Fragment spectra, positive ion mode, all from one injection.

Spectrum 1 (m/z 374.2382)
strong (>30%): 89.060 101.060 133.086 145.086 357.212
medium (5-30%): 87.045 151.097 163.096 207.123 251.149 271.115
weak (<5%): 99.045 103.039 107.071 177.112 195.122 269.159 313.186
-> [M+NH4]+ of C15H32O9; a weak lead is 1,3-bis[2-[2-(2-hydroxyethoxy)ethoxy]ethoxy]propan-2-ol, OCCOCCOCCOCC(O)COCCOCCOCCO or something close to it. Likely class: Glycerolipids. Retention 3.0 min.
Possible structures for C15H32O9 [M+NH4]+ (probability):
- 0.32 1,3-bis[2-[2-(2-hydroxyethoxy)ethoxy]ethoxy]propan-2-ol, OCCOCCOCCOCC(O)COCCOCCOCCO
- 0.07 OCCOCCOCC(COCCOCCO)OCCOCCO
- 0.04 OCCOCCOCCOCCOCCOCCOCC(O)CO
- 0.57 other
Peaks:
- 87.045 = C4H7O2+
- 89.060 = C4H9O2+
- 99.045 = C5H7O2+
- 101.060 = C5H9O2+
- 103.039 = C4H7O3+
- 145.086 = C7H13O3+
- 151.097 = C6H15O4+
- 163.096 = C7H15O4+
- 269.159 = C11H25O7+
- 357.212 = C15H33O9+ (loss of NH3)

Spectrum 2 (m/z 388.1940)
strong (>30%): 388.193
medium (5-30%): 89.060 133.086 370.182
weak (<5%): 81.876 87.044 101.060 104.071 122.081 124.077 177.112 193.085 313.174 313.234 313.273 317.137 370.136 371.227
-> Small ions: 122.081 C4H12NO3+, 104.071 C4H10NO2+, 101.060 C5H9O2+, 89.060 C4H9O2+, 87.044 C4H7O2+. Possible markers: 89.060 (polyethylene glycol unit). Formula: undetermined. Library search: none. Retention 3.9 min.

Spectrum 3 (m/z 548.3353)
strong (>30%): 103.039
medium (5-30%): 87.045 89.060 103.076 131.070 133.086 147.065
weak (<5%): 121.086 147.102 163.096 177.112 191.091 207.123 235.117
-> [M+H]+ of C24H50O13, probably dodecaethylene glycol, OCCOCCOCCOCCOCCOCCOCCOCCOCCOCCOCCOCCO. What was isolated is the M+1 isotope of that ion. Retention 4.4 min.

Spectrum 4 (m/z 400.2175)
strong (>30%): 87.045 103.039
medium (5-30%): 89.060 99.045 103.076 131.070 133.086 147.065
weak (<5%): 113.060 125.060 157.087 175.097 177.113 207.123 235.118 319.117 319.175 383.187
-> Ion formula probably C16H34NO10+. Retention 3.4 min.
Peaks:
- 87.045 = C4H7O2+
- 89.060 = C4H9O2+
- 99.045 = C5H7O2+
- 103.039 = C4H7O3+
- 103.076 = C5H11O2+
- 125.060 = C7H9O2+
- 131.070 = C6H11O3+
- 147.065 = C6H11O4+
- 175.097 = C8H15O4+

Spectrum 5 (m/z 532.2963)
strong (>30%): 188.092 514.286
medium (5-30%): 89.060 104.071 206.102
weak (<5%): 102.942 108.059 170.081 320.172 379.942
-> Small ions: 104.071 C4H10NO2+, 89.060 C4H9O2+. Formula: undetermined. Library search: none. Retention 3.7 min.

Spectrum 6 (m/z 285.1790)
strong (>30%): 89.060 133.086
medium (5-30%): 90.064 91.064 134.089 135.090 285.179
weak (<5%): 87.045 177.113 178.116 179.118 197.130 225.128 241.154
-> Small ions: 89.060 C4H9O2+. Possible markers: 89.060 (polyethylene glycol unit). Formula: undetermined. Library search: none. Retention 2.9 min.

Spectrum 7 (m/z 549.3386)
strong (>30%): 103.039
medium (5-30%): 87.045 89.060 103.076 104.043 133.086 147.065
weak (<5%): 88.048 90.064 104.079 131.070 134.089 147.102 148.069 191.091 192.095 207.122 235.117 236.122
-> [M+H]+ of C24H50O13, probably dodecaethylene glycol, OCCOCCOCCOCCOCCOCCOCCOCCOCCOCCOCCOCCO. Likely class: Organooxygen compounds. What was isolated is the M+2 isotope of that ion. Retention 4.5 min.

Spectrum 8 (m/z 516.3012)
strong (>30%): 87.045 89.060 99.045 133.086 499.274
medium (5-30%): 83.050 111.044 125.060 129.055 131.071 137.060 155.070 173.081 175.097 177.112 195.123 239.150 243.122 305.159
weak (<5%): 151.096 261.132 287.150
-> Ion formula probably C22H46NO12+. Retention 4.0 min.
Possible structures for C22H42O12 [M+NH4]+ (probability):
- 0.28 OCCOCCOCCOCCOC1COC2C(OCCOCCOCCOCCO)COC12
- 0.06 O=C(CCCCC(=O)OCCOCCOCCOCCO)OCCOCCOCCOCCO
- 0.03 OCCOCCOCCOCCOCCOC1COC2C(OCCOCCOCCO)COC12 (in silico)
- 0.63 other
Peaks:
- 83.050 = C5H7O+
- 87.045 = C4H7O2+
- 89.060 = C4H9O2+
- 99.045 = C5H7O2+
- 111.044 = C6H7O2+
- 125.060 = C7H9O2+
- 129.055 = C6H9O3+
- 131.071 = C6H11O3+
- 137.060 = C8H9O2+
- 151.096 = C6H15O4+
- 155.070 = C8H11O3+
- 173.081 = C8H13O4+
- 175.097 = C8H15O4+
- 177.112 = C8H17O4+
- 195.123 = C8H19O5+
- 239.150 = C10H23O6+
- 243.122 = C12H19O5+

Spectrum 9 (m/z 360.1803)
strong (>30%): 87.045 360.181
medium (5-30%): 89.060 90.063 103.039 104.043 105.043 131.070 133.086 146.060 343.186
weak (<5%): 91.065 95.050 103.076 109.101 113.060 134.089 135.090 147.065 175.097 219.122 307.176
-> Ion formula probably C20H26NO5+. Retention 3.3 min.
Peaks:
- 87.045 = C4H7O2+
- 103.039 = C4H7O3+
- 109.101 = C8H13+
- 113.060 = C6H9O2+
- 131.070 = C6H11O3+
- 146.060 = C9H8NO+
- 175.097 = C8H15O4+
- 219.122 = C10H19O5+
- 360.181 = precursor

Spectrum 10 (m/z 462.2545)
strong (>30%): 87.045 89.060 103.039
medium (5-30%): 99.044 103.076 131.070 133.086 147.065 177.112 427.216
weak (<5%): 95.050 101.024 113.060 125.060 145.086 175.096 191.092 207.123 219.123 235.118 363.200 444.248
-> Small ions: 131.070 C6H11O3+, 103.076 C5H11O2+, 103.039 C4H7O3+, 99.044 C5H7O2+, 89.060 C4H9O2+, 87.045 C4H7O2+. Possible markers: 89.060 (polyethylene glycol unit). Tentative formulas, best first: C18H40NO12+, score 0.32. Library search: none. Retention 3.7 min.

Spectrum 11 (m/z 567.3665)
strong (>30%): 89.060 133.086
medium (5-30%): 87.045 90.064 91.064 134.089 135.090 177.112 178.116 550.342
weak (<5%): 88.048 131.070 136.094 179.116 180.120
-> Small ions: 89.060 C4H9O2+, 87.045 C4H7O2+. Possible markers: 89.060 (polyethylene glycol unit). Formula: undetermined. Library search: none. Retention 4.4 min.

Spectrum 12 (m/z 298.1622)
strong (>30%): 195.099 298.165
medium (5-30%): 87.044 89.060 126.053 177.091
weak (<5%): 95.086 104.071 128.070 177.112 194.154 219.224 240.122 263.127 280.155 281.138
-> Ion formula probably C13H25NNaO5+. Retention 3.8 min.
Peaks:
- 87.044 = C4H7O2+
- 89.060 = C4H9O2+
- 95.086 = C7H11+
- 104.071 = C4H10NO2+
- 126.053 = C4H9NNaO2+
- 128.070 = C6H10NO2+
- 177.091 = C11H13O2+
- 177.112 = C8H17O4+
- 194.154 = C12H20NO+
- 195.099 = C9H16NaO3+
- 240.122 = C10H19NNaO4+ (loss of C3H6O)
- 298.165 = precursor

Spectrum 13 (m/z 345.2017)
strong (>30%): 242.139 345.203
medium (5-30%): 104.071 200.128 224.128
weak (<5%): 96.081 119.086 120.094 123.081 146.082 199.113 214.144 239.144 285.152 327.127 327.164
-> Ion C16H29N2O6+, likely [M+H]+ of C16H28N2O6; structure open. Retention 4.1 min.
Possible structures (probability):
- 0.17 CCOC(=O)CNC(=O)CCCCCCC(=O)NCC(=O)OCC as [M+H]+
- 0.05 CCCCCCCC(=O)NC(CC(=O)O)C(=O)NC(C)C(=O)OC as [M+H]+
- 0.04 COC1COC(=O)C(C)NC(=O)C(C)COC(=O)CC=CC1C as [M+NH4]+
- 0.74 other
Peaks:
- 104.071 = C4H10NO2+
- 146.082 = C6H12NO3+
- 200.128 = C10H18NO3+
- 224.128 = C12H18NO3+
- 242.139 = C12H20NO4+
- 345.203 = precursor

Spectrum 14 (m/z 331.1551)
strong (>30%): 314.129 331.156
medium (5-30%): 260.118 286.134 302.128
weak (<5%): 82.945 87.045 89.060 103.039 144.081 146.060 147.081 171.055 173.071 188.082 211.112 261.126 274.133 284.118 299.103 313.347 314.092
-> Ion formula probably C20H19N4O+. Retention 2.7 min.
Peaks:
- 144.081 = C10H10N+
- 146.060 = C9H8NO+
- 147.081 = C10H11O+
- 171.055 = C10H7N2O+
- 173.071 = C10H9N2O+
- 188.082 = C10H10N3O+
- 211.112 = C15H15O+
- 260.118 = C17H14N3+ (loss of C3H5NO)
- 286.134 = C19H16N3+ (loss of CH3NO)
- 314.129 = C20H16N3O+ (loss of NH3)
- 331.156 = precursor

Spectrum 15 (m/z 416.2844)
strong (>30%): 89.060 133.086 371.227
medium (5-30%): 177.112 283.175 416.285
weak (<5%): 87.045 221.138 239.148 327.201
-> Ion C18H42NO9+, likely [M+NH4]+ of C18H38O9; structure open. Likely class: Organooxygen compounds. Retention 3.6 min.
Possible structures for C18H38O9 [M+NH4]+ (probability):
- 0.41 3,6,9,12,15,18,21,24-octaoxahexacosan-1-ol, CCOCCOCCOCCOCCOCCOCCOCCOCCO
- 0.59 other
Peaks:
- 87.045 = C4H7O2+
- 89.060 = C4H9O2+
- 177.112 = C8H17O4+
- 283.175 = C12H27O7+
- 327.201 = C14H31O8+ (loss of C4H11NO)
- 371.227 = C16H35O9+ (loss of C2H7N)
- 416.285 = precursor

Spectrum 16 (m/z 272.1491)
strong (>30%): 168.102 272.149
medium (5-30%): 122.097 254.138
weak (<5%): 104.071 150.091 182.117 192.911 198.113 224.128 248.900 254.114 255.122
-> Ion C13H22NO5+, likely [M+H]+ of C13H21NO5; structure open. Retention 3.7 min.
Peaks:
- 122.097 = C8H12N+
- 168.102 = C9H14NO2+
- 198.113 = C10H16NO3+ (loss of C3H6O2)
- 254.138 = C13H20NO4+ (loss of H2O)
- 272.149 = precursor

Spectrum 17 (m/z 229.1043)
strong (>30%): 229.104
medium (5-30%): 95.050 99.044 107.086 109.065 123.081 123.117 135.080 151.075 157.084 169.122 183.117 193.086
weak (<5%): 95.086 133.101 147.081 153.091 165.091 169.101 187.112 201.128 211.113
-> Ion formula probably C9H18NaO5+. This ion alone may not settle the call. Retention 3.4 min.
Peaks:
- 95.050 = C6H7O+
- 95.086 = C7H11+
- 99.044 = C5H7O2+
- 107.086 = C8H11+
- 109.065 = C7H9O+
- 123.081 = C8H11O+
- 135.080 = C9H11O+ (loss of H7NaO4)
- 151.075 = C9H11O2+ (loss of H7NaO3)
- 153.091 = C9H13O2+ (loss of H5NaO3)
- 157.084 = C6H14NaO3+ (loss of C3H4O2)
- 229.104 = precursor

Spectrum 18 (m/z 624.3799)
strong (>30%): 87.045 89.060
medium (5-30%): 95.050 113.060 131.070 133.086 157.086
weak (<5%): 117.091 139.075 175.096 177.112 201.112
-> Ion formula probably C26H58NO15+. This ion alone may not settle the call. Retention 4.3 min.
Peaks:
- 87.045 = C4H7O2+
- 89.060 = C4H9O2+
- 95.050 = C6H7O+
- 113.060 = C6H9O2+
- 117.091 = C6H13O2+
- 131.070 = C6H11O3+
- 157.086 = C8H13O3+
- 177.112 = C8H17O4+

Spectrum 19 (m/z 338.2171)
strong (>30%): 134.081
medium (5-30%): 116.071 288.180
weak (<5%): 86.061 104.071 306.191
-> Ion formula probably C15H32NO7+. This ion alone may not settle the call. Retention 3.2 min.
Peaks:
- 104.071 = C4H10NO2+
- 116.071 = C5H10NO2+
- 134.081 = C5H12NO3+
- 288.180 = C14H26NO5+ (loss of CH6O2)
- 306.191 = C14H28NO6+ (loss of CH4O)

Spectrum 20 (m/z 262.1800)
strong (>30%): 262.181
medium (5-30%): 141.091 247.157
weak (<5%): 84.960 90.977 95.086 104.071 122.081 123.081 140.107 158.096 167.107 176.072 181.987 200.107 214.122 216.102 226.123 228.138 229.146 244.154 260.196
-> Ion C16H24NO2+, likely [M+H]+ of C16H23NO2; structure open. Retention 4.1 min.
Peaks:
- 95.086 = C7H11+
- 104.071 = C4H10NO2+
- 141.091 = C8H13O2+
- 167.107 = C10H15O2+ (loss of C6H9N)
- 200.107 = C13H14NO+ (loss of C3H10O)
- 228.138 = C15H18NO+ (loss of CH6O)
- 247.157 = C15H21NO2+•
- 262.181 = precursor

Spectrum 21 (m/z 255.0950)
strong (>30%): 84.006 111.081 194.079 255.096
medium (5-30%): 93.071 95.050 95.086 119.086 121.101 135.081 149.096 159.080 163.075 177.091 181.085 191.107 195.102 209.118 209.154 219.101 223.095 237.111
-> Ion formula probably C9H16N2NaO5+. Retention 2.7 min.
Possible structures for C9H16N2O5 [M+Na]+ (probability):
- 0.11 CC(=O)CC(C)(COC(N)=O)COC(N)=O (in silico)
- 0.04 N2-Succinyl-ornithine, NCCCC(NC(=O)CCC(=O)O)C(=O)O
- 0.85 other
Peaks:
- 84.006 = CH3NNaO2+
- 93.071 = C7H9+
- 95.050 = C6H7O+
- 95.086 = C7H11+
- 111.081 = C7H11O+
- 119.086 = C9H11+
- 121.101 = C9H13+
- 135.081 = C9H11O+
- 194.079 = C8H13NNaO3+ (loss of CH3NO2)
- 255.096 = precursor

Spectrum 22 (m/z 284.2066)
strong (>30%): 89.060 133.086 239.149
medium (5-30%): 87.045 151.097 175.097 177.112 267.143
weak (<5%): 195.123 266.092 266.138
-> [M+NH4]+ of C12H26O6; best candidate, uncertain: 3,6,9,12,15-Pentaoxaheptadecan-1-ol, CCOCCOCCOCCOCCOCCO. Retention 3.2 min.
Possible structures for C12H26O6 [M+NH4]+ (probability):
- 0.53 3,6,9,12,15-Pentaoxaheptadecan-1-ol, CCOCCOCCOCCOCCOCCO
- 0.47 other
Peaks:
- 87.045 = C4H7O2+
- 89.060 = C4H9O2+
- 151.097 = C6H15O4+
- 195.123 = C8H19O5+ (loss of C4H11NO)
- 239.149 = C10H23O6+ (loss of C2H7N)

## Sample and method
Source given for the study: environmental samples
Instrument: Q Exactive
Study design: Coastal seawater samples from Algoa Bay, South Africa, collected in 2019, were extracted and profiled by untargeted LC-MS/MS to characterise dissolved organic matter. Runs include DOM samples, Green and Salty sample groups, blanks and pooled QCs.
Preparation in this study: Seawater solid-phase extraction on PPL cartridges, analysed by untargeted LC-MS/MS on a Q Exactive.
Material: coastal sea water DOM
Extract: PPL solid-phase extraction
Title: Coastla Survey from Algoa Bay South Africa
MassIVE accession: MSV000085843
